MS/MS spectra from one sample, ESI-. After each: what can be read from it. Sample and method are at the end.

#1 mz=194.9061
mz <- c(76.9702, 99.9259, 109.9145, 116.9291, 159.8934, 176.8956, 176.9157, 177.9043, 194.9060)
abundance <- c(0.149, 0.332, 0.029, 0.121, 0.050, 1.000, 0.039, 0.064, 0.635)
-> Likely inorganic or metal-containing ion. Estimated probability 0.80. Observed at 832 s. Collision energy 77.

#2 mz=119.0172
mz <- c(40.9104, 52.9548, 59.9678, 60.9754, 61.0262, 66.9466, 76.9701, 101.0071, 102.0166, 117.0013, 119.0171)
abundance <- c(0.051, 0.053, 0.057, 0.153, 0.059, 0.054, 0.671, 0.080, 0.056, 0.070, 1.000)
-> Tentative composition C4H7O2S-. Likely class: Sulfonyls. Estimated probability 0.51. Observed at 828 s. Collision energy 77.
Annotated peaks: m/z 119.0171 C4H7O2S- precursor; m/z 101.0071 C4H5OS- (loss of H2O); m/z 76.9701 CHO2S- (loss of C3H6); m/z 60.9754 CHOS- (loss of C3H6O)

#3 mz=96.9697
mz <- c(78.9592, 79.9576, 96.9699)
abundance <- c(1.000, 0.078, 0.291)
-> Tentative composition CH2ClO3-. A better scan would help confirm this. Estimated probability 0.87. Observed at 835 s. Collision energy 77.
Candidates for CH3ClO3 [M-H]-, with the chance of each: chloromethanetriol, OC(O)(O)Cl: 21%; other: 79%
Annotated peaks: m/z 96.9699 CH2ClO3- precursor; m/z 78.9592 CClO2- (loss of H2O)

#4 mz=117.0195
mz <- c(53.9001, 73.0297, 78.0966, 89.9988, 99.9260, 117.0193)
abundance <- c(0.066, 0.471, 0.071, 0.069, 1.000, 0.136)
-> Ion formula C4H5O4-; adduct and structure open. The spectrum may be mixed. Observed at 827 s. Collision energy 77.

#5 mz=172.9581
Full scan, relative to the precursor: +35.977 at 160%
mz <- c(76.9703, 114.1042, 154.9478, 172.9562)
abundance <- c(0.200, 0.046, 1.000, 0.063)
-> Tentative composition C2H5O5S2-. A better scan would help confirm this. Estimated probability 0.89. Observed at 826 s. Collision energy 77.
Annotated peaks: m/z 154.9478 C2H3O4S2- (loss of H2O); m/z 76.9703 CHO2S- (loss of CH4O3S)

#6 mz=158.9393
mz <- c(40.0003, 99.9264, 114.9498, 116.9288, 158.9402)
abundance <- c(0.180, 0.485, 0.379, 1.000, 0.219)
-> Likely metal adduct ion. Estimated probability 0.82. Observed at 827 s. Collision energy 77.

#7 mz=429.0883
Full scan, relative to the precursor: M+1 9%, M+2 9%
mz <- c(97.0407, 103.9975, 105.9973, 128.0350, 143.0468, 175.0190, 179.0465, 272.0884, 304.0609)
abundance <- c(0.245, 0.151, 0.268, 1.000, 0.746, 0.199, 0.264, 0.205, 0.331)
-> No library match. Formula: undetermined. Observed at 831 s. Collision energy 77.

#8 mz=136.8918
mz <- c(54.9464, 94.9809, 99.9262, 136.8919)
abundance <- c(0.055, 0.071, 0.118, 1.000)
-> Likely inorganic or metal-containing ion. A better scan would help confirm this. Estimated probability 0.78. The spectrum may be mixed. Observed at 827 s. Collision energy 77.

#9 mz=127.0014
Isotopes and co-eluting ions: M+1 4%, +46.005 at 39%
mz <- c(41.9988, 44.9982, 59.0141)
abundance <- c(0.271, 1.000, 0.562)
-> Likely salt cluster ion: C3H4O4Na-. Estimated probability 0.97. Observed at 829 s. Collision energy 77.

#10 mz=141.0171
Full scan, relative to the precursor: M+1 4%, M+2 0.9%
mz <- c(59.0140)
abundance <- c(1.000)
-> Tentative composition C4H6NaO4-. Another ion of the same compound would help confirm this. Estimated probability 0.82. Observed at 831 s. Collision energy 77.
Annotated peaks: m/z 59.0140 C2H3O2- (loss of C2H3NaO2)

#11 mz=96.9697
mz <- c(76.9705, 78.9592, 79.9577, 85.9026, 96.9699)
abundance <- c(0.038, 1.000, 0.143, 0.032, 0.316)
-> Tentative composition CH2ClO3-. A better scan would help confirm this. Estimated probability 0.87. Observed at 832 s. Collision energy 77.
Candidates for CH3ClO3 [M-H]-, with the chance of each: chloromethanetriol, OC(O)(O)Cl: 21%; other: 79%
Annotated peaks: m/z 96.9699 CH2ClO3- precursor; m/z 78.9592 CClO2- (loss of H2O)

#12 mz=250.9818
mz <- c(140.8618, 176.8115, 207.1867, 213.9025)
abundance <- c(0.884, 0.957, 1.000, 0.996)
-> Likely inorganic or metal-containing ion. Estimated probability 0.65. Observed at 829 s. Collision energy 77.

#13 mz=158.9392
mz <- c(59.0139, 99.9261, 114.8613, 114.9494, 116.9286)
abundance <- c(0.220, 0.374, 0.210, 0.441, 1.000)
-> Likely inorganic or metal-containing ion. Estimated probability 0.80. Observed at 835 s. Collision energy 77.

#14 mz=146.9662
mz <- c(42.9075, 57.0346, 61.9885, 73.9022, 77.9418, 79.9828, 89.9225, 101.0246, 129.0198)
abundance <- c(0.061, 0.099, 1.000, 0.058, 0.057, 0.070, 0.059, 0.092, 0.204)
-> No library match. Formula: undetermined. Observed at 832 s. Collision energy 77.

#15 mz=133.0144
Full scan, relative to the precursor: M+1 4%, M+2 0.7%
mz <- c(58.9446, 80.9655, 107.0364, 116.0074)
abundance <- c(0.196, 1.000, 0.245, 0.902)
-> Tentative composition C4H5O5-. Some main peaks are unassigned, so the spectrum may be mixed. Observed at 828 s. Collision energy 77.

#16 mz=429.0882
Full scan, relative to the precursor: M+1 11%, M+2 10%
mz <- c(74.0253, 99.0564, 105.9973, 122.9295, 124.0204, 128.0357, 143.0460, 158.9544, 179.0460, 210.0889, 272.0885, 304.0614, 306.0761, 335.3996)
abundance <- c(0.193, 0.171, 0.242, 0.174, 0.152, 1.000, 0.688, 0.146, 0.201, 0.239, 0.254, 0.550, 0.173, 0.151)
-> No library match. Tentative formulas, best first: C19H17N4O6S-, score 0.35. Observed at 834 s. Collision energy 77.

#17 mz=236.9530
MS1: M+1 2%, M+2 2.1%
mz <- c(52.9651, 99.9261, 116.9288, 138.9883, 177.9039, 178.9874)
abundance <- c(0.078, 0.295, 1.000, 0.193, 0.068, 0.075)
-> Likely inorganic or metal-containing ion. Estimated probability 0.80. Observed at 833 s. Collision energy 77.

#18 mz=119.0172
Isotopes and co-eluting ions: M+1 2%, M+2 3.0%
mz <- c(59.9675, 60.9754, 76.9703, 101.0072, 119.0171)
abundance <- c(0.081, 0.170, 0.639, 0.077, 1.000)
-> Tentative composition C4H7O2S-. Estimated probability 0.51. Observed at 832 s. Collision energy 77.
Annotated peaks: m/z 119.0171 C4H7O2S- precursor; m/z 101.0072 C4H5OS- (loss of H2O); m/z 76.9703 CHO2S- (loss of C3H6); m/z 60.9754 CHOS- (loss of C3H6O)

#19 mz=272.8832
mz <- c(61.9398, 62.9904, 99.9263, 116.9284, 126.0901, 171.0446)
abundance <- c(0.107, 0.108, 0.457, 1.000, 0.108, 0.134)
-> Likely inorganic or metal-containing ion. Estimated probability 0.65. Observed at 835 s. Collision energy 77.

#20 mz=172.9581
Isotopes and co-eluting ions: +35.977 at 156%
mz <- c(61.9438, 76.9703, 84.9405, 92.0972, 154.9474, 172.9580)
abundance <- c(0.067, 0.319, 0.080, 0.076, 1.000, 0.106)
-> Likely inorganic or metal-containing ion. Estimated probability 0.65. Observed at 830 s. Collision energy 77.

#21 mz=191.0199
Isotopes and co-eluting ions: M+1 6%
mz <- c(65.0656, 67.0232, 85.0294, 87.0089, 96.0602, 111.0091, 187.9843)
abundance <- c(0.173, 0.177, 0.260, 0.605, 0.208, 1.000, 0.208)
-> [M-H]- of C6H8O7; probably Citric acid, O=C(O)CC(O)(CC(=O)O)C(=O)O or a near isomer. Likely class: Carboxylic acids and derivatives. Estimated probability 0.77. Observed at 833 s. Collision energy 77.
Candidates for C6H8O7 [M-H]-, with the chance of each: Citric acid, O=C(O)CC(O)(CC(=O)O)C(=O)O: 43%; 2-(dioxiran-3-ylmethyl)-2-hydroxybutanedioic acid, O=C(O)CC(O)(CC1OO1)C(=O)O: 4%; other: 53%
Annotated peaks: m/z 111.0091 C5H3O3- (loss of CH4O4); m/z 87.0089 C3H3O3-; m/z 85.0294 C4H5O2-

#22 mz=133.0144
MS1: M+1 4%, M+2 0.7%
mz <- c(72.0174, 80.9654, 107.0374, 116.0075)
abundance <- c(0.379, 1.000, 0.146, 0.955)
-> Ion C4H5O5-, likely [M-H]- of C4H6O5; structure open. Some main peaks are unassigned, so the spectrum may be mixed. Observed at 834 s. Collision energy 77.

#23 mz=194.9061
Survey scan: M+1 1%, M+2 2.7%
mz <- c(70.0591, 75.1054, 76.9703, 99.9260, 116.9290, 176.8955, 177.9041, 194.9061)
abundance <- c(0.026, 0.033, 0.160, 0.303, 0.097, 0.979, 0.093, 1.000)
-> Likely inorganic or metal-containing ion. Estimated probability 0.80. Observed at 829 s. Collision energy 77.

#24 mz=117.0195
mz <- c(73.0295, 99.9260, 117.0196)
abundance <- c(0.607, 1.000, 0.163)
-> Ion formula C4H5O4-; adduct and structure open. The spectrum may be mixed. Observed at 831 s. Collision energy 77.

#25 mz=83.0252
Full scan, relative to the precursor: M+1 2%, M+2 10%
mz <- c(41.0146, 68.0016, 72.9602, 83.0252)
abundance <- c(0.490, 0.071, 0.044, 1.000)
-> Ion C3H3N2O-, likely [M-H]- of C3H4N2O; structure open. Estimated probability 0.78. Observed at 831 s. Collision energy 77.
Candidates for C3H4N2O [M-H]-, with the chance of each: 1,3-Dihydroimidazol-2-one, O=c1[nH]cc[nH]1: 28%; Cyanoacetamide, N#CCC(N)=O: 4%; other: 68%
Annotated peaks: m/z 83.0252 C3H3N2O- precursor; m/z 68.0016 C2N2O-•

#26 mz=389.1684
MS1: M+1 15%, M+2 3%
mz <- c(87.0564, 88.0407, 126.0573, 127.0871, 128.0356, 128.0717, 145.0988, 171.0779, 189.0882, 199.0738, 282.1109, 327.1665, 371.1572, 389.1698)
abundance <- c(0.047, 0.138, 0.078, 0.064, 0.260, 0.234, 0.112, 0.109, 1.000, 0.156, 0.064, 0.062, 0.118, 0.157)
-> [M-H]- of C15H26N4O8; probably alanyl-gamma-glutamyl-meso-diaminopimelic acid, CC(N)C(=O)NC(CCC(=O)NC(CCCC(N)C(=O)O)C(=O)O)C(=O)O or a near isomer. Estimated probability 0.75. Observed at 833 s. Collision energy 77.
Candidates for C15H26N4O8 [M-H]-, with the chance of each: alanyl-gamma-glutamyl-meso-diaminopimelic acid, CC(N)C(=O)NC(CCC(=O)NC(CCCC(N)C(=O)O)C(=O)O)C(=O)O: 75%; CC(N)C(=O)NC(CCC(=O)O)C(=O)NC(CCCC(N)C(=O)O)C(=O)O: 5%; other: 20%
Annotated peaks: m/z 389.1698 C15H25N4O8- precursor; m/z 371.1572 C15H23N4O7- (loss of H2O); m/z 189.0882 C7H13N2O4-; m/z 171.0779 C7H11N2O3-; m/z 145.0988 C6H13N2O2-; m/z 128.0717 C6H10NO2-; m/z 128.0356 C5H6NO3-; m/z 127.0871 C6H11N2O-; m/z 88.0407 C3H6NO2-; m/z 87.0564 C3H7N2O-

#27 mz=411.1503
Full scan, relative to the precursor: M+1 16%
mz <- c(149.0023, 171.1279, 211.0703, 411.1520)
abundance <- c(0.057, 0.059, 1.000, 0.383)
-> [M+Na-2H]- of C15H26N4O8; probably alanyl-gamma-glutamyl-meso-diaminopimelic acid, CC(N)C(=O)NC(CCC(=O)NC(CCCC(N)C(=O)O)C(=O)O)C(=O)O or a near isomer. Another ion of the same compound would help confirm this. Estimated probability 0.70. Observed at 835 s. Collision energy 77.
Annotated peaks: m/z 411.1520 C15H24N4NaO8- precursor; m/z 211.0703 C7H12N2NaO4-

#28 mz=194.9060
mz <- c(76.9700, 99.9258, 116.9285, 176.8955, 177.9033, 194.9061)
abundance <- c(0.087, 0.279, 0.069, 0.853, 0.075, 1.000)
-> Likely inorganic or metal-containing ion. Estimated probability 0.80. Observed at 835 s. Collision energy 77.

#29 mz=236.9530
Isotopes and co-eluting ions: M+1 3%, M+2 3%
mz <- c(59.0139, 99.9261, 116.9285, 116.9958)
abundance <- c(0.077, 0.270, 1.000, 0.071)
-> Likely inorganic or metal-containing ion. A better scan would help confirm this. Estimated probability 0.78. Observed at 826 s. Collision energy 77.

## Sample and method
Organism or sample type: Escherichia coli
Instrument: Thermo Orbitrap Exploris 240
Material: bacterial cell pellet
Strain: clinical isolate
Time: 0 h
Dose: 4x MIC
Dataset: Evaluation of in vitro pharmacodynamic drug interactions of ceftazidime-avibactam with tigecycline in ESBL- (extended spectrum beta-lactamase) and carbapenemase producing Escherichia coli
